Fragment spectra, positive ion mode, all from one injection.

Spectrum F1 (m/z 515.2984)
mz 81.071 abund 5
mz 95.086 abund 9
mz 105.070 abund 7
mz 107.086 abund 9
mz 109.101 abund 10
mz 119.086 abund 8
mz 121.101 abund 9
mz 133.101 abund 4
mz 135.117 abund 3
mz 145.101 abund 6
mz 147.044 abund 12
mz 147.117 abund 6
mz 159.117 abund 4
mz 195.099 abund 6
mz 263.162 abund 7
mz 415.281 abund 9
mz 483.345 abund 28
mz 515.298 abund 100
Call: Small ions: 159.117 C12H15+, 145.101 C11H13+, 119.086 C9H11+, 109.101 C8H13+, 107.086 C8H11+, 105.070 C8H9+, 95.086 C7H11+, 81.071 C6H9+. RT 6.4 min.

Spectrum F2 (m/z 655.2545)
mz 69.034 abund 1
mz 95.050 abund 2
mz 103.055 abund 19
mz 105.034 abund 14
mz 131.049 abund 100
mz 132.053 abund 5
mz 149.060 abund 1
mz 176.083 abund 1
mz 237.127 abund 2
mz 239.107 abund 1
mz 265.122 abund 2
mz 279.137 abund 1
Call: Small ions: 103.055 C8H7+. RT 6.6 min.

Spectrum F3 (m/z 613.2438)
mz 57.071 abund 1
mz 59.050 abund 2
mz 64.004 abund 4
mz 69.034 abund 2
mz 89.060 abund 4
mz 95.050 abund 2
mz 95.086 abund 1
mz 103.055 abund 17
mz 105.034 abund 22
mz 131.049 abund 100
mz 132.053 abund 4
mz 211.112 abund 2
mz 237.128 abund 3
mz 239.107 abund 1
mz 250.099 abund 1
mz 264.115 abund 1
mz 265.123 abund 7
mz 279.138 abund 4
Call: Small ions: 103.055 C8H7+. RT 6.4 min.

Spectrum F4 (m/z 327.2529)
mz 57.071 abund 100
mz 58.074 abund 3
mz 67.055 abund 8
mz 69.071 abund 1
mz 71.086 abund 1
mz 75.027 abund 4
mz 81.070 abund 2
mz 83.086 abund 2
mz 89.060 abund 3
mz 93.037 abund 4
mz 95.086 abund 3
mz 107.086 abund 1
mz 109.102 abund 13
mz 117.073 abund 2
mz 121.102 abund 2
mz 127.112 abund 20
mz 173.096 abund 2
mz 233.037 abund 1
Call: Small ions: 127.112 C8H15O+, 109.102 C8H13+, 67.055 C5H7+, 57.071 C4H9+. RT 6.7 min.

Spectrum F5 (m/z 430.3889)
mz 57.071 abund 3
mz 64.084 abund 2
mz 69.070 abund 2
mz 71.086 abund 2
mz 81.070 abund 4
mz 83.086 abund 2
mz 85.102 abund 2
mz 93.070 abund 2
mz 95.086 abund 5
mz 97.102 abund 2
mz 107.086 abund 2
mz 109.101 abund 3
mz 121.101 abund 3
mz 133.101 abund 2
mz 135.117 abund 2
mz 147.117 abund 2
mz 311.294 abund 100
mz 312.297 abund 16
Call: Unassigned. RT 6.5 min.

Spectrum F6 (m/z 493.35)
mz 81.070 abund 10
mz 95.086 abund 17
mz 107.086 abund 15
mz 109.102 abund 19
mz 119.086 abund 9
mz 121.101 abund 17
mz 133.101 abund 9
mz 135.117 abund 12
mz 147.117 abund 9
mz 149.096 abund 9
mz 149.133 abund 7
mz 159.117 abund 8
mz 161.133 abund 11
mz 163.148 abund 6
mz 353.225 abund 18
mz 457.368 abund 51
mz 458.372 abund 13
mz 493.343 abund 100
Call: Small ions: 163.148 C12H19+, 161.133 C12H17+, 159.117 C12H15+, 149.133 C11H17+, 149.096 C10H13O+, 119.086 C9H11+, 109.102 C8H13+, 107.086 C8H11+, 95.086 C7H11+, 81.070 C6H9+. RT 6.5 min.

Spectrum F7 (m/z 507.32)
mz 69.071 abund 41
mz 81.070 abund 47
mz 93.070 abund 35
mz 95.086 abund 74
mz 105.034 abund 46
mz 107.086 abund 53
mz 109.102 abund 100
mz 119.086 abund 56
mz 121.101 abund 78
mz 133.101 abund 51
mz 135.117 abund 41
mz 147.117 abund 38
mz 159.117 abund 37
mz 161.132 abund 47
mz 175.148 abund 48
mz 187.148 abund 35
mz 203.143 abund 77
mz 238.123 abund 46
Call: Small ions: 161.132 C12H17+, 159.117 C12H15+, 119.086 C9H11+, 109.102 C8H13+, 107.086 C8H11+, 95.086 C7H11+, 93.070 C7H9+, 81.070 C6H9+, 69.071 C5H9+. RT 6.2 min.

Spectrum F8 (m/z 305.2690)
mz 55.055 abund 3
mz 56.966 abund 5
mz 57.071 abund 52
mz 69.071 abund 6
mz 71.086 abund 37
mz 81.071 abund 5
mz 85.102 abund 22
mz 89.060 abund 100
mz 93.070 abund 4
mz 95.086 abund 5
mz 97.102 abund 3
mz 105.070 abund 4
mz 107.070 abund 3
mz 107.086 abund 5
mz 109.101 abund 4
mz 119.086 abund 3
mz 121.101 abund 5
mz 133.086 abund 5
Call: Small ions: 95.086 C7H11+, 89.060 C4H9O2+, 85.102 C6H13+, 81.071 C6H9+, 71.086 C5H11+, 69.071 C5H9+, 57.071 C4H9+. RT 6.3 min.

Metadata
Organism: Euphorbiaceae
Instrument: Q-Exactive Plus
Preparation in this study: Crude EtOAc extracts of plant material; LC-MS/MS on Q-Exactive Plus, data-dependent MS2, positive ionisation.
Extract: ethyl acetate
Material: plant crude extract
Method: Q-Exactive Plus, ddMS2, positive mode
Setting: New Caledonia
Title: New Caledonian Euphorbiaceae part2
